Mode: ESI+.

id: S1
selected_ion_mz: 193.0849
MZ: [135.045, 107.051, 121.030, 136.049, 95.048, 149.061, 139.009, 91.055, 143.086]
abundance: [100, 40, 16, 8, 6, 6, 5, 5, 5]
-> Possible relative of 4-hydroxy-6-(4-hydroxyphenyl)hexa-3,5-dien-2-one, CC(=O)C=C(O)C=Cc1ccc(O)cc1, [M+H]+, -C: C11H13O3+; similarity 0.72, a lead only. Tentative formulas, best first: C11H13O3+ (score 0.43, explains 78%). Fragments with one fitting formula: 91.055 C7H7+. tR 6.2 min.

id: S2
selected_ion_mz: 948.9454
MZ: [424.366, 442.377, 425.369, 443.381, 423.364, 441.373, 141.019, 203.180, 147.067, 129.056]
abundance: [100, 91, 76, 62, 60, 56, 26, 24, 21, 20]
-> Unknown. tR 5.8 min.

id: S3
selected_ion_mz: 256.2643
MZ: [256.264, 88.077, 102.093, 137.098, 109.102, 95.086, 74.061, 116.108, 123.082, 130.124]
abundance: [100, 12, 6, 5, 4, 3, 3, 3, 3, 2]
annotation: ["precursor", "C4H10NO+", "C5H12NO+", null, "C8H13+", "C7H11+", "C3H8NO+", "C6H14NO+", null, "C7H16NO+"]
-> [M+H]+ of C16H33NO; probably Palmitamide, CCCCCCCCCCCCCCCC(N)=O or a near isomer. (p = 0.81). tR 8.2 min.
Possible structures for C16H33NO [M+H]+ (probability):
81% Palmitamide, CCCCCCCCCCCCCCCC(N)=O
19% other

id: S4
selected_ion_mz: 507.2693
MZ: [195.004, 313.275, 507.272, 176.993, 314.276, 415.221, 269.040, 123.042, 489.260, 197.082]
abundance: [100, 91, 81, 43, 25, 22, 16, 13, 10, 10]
annotation: ["C3H9NaO6P+", "C19H37O3+", "precursor", "C3H7NaO5P+", null, null, null, null, "C22H43NaO8P+ (loss of H2O)", null]
-> Likely the lipid LPG 16:0 (C22H45O9P, [M+Na]+). (p = 0.73). tR 7.1 min.

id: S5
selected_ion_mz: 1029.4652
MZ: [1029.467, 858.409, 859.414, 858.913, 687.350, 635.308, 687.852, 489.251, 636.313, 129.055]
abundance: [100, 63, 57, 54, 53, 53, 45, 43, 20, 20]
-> No confident match or formula. tR 5.7 min.

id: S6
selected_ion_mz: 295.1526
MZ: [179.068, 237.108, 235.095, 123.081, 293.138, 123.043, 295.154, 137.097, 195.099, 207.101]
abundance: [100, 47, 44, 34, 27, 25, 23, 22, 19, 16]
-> Ion formula probably C16H23O5+. The call may need more than this one scan. tR 10.1 min.

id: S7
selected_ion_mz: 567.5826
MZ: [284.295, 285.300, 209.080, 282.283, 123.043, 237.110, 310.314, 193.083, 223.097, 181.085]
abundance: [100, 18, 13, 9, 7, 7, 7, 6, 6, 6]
annotation: ["C18H38NO+", null, null, "C18H36NO+", null, null, "C20H40NO+", null, null, null]
-> Ion formula probably C36H75N2O2+. (p = 0.54). tR 9.1 min.

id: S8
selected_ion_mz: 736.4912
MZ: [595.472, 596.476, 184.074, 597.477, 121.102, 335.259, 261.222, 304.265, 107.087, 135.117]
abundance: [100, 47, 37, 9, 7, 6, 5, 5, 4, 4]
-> Ion formula C41H71NO8P+; adduct and structure open. tR 9.7 min.

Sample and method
Source given for the study: food metagenome
Acquired on: maXis
Study design: Untargeted metabolomics of food samples from an Amazonian community along an urbanization gradient, compared with foods from a New York setting. Foods were extracted in ethanol and profiled by LC-MS/MS; no intervention design.
Preparation in this study: Ethanol extraction; C18 reversed-phase UHPLC; Bruker maXis Impact QTOF, positive polarity, LC-MS and LC-MS/MS.
This injection: extract: ethanol; material: food; method: C18 RP-UHPLC, maXis Impact, positive mode; food: bean dish; setting: Amazon food
Project: UrbanizationGradient Foods
